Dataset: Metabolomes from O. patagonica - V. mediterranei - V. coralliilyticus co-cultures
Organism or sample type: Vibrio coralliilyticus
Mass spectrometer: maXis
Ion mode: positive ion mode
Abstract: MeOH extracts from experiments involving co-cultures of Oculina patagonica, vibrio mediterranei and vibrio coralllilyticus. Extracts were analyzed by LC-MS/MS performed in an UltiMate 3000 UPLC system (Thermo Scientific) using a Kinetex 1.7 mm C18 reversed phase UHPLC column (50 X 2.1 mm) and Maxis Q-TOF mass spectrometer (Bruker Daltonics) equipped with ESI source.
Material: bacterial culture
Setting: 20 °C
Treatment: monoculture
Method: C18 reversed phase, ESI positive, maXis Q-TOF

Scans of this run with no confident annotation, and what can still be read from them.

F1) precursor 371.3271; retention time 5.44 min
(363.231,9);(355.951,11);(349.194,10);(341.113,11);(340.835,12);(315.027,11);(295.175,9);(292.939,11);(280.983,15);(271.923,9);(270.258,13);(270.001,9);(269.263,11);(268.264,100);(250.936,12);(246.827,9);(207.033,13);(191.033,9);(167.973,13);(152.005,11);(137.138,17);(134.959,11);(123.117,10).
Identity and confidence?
Tentative composition C21H43N2O3+. Some main peaks are unassigned, so the spectrum may be mixed.

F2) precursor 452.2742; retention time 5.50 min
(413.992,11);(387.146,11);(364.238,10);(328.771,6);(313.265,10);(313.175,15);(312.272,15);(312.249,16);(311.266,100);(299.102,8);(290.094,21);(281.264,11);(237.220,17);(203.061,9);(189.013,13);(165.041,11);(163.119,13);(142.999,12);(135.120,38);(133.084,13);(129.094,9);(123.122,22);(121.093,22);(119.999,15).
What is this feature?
The ion is C21H43NO7P+. A better scan would help confirm this.

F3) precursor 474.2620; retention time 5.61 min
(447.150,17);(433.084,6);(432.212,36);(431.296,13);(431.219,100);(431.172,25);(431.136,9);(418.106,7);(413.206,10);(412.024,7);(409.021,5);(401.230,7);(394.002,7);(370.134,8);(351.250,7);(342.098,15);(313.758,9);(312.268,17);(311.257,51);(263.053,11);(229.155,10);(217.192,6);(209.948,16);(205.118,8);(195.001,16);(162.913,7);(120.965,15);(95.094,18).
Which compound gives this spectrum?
Likely formula C21H42NO7P ([M+Na]+, ion C21H42NNaO7P+). Class: Glycerophospholipids. A better scan would help confirm this.

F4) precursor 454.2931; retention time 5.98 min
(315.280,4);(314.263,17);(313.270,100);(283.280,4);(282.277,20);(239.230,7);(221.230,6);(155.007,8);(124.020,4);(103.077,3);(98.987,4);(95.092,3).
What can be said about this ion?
The ion is C21H45NO7P+.

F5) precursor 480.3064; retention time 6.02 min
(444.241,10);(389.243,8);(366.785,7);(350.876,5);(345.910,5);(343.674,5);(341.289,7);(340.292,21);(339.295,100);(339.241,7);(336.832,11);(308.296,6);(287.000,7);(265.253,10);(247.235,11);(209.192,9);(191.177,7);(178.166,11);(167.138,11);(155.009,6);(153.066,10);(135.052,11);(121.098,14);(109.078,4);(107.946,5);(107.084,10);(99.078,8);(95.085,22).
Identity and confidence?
Peaks explained: 389.243 C20H38O5P+, 308.296 C20H38NO+, 265.253 C18H33O+, 155.009 C3H8O5P+, 95.085 C7H11+. The ion is C23H47NO7P+.

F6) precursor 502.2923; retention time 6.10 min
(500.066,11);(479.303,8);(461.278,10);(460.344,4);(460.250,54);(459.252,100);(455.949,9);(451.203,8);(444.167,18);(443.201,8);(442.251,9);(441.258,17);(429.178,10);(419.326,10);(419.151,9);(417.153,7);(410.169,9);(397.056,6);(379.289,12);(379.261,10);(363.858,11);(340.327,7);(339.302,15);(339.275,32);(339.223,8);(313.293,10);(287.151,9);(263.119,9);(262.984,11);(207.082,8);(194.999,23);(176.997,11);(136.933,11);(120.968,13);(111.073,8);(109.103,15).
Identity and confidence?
Fragments: 459.252 C21H41NaO7P+, 109.103 C8H13+. A weak lead: LPE 18:1, C23H46NO7P, [M+Na]+.

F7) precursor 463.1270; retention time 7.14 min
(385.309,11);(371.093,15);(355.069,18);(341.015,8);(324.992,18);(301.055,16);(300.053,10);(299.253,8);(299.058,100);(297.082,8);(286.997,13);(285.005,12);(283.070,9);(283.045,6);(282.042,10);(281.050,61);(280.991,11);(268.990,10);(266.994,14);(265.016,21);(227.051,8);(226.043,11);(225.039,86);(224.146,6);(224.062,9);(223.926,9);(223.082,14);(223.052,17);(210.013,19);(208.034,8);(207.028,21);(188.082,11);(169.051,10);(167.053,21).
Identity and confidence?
No confident formula. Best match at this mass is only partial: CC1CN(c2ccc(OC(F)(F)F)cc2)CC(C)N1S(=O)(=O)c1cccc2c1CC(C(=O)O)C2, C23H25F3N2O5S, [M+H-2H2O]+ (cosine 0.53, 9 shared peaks).

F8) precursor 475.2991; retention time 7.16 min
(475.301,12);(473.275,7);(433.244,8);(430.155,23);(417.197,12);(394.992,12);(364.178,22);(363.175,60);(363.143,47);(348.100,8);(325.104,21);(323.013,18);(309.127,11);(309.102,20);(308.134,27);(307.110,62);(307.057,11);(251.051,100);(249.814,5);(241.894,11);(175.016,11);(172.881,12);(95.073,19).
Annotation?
Tentative composition C28H44O4P+.

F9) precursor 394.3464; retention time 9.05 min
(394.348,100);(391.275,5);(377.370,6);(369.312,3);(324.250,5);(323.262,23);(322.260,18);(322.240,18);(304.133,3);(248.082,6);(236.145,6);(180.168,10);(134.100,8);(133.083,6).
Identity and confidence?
Tentatively DODPA, CC(C)(C)CC(C)(C)c1ccc(Nc2ccc(C(C)(C)CC(C)(C)C)cc2)cc1 (C28H43N, [M+H]+).

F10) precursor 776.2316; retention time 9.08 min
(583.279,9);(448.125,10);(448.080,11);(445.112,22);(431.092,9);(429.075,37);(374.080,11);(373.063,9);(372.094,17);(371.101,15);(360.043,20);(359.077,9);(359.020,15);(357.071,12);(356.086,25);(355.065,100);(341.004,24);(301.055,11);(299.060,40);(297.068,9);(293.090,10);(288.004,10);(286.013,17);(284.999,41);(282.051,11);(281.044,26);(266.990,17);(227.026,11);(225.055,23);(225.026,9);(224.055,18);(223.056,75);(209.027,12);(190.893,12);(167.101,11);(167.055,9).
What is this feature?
Reads as siloxane background ion. A better scan would help confirm this.

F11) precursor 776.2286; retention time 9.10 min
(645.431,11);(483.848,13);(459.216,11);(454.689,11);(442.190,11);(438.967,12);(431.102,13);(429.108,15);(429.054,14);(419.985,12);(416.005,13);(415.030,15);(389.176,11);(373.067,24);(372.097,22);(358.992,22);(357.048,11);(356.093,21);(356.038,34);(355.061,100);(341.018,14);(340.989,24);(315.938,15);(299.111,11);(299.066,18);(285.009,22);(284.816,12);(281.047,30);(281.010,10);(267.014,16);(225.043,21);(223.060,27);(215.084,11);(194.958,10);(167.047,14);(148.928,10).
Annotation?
Reads as siloxane background ion. A better scan would help confirm this.

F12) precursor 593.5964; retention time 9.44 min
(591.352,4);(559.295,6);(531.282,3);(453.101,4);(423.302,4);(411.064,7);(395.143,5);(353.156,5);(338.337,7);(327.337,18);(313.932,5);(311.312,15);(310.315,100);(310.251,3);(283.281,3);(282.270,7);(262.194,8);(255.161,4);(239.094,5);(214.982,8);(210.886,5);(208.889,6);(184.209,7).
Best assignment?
Tentative composition C38H77N2O2+. Some main peaks are unassigned, so the spectrum may be mixed.

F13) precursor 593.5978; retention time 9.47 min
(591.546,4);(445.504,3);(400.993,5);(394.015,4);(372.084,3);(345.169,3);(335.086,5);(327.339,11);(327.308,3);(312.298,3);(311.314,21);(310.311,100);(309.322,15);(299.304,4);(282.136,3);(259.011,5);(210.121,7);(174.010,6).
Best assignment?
[M+H]+ of C38H76N2O2; a weak lead is CCCCCCCCCCCCCCCCCC(=O)NCCNC(=O)CCCCCCCCCCCCCCCCC or something close to it. A better scan would help confirm this.
Possible structures for C38H76N2O2 [M+H]+ (probability): CCCCCCCCCCCCCCCCCC(=O)NCCNC(=O)CCCCCCCCCCCCCCCCC (0.53); CC(C)CCCCCCCCCCCCCCC(=O)NCCNC(=O)CCCCCCCCCCCCCCC(C)C (0.04); not listed (0.43)

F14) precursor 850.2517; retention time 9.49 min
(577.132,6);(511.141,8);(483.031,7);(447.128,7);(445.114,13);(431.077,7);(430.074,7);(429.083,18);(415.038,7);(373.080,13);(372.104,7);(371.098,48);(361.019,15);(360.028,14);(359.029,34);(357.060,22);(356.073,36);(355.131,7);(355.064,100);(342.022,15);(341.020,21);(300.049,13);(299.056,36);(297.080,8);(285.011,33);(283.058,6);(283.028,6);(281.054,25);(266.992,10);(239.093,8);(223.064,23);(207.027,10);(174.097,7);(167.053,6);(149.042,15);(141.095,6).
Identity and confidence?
Reads as siloxane background ion. A better scan would help confirm this.

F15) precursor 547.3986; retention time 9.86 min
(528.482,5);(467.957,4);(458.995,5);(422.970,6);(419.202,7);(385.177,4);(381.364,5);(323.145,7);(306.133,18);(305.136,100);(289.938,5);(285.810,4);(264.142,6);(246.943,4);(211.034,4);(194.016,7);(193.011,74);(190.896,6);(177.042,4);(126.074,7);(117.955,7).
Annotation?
Likely formula C33H54O6 ([M+H]+, ion C33H55O6+). A better scan would help confirm this.
Possible structures for C33H54O6 [M+H]+ (probability): Tris(2-ethylhexyl)trimellitate, CCCCC(CC)COC(=O)c1ccc(C(=O)OCC(CC)CCCC)c(C(=O)OCC(CC)CCCC)c1 (0.29); trioctyl benzene-1,2,4-tricarboxylate, CCCCCCCCOC(=O)c1ccc(C(=O)OCCCCCCCC)c(C(=O)OCCCCCCCC)c1 (0.20); not listed (0.51)

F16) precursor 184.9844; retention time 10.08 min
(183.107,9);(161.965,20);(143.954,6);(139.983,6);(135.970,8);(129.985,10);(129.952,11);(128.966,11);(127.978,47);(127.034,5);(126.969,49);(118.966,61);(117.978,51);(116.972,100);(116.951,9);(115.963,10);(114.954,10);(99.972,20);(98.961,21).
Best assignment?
Reads as inorganic or metal-containing ion.
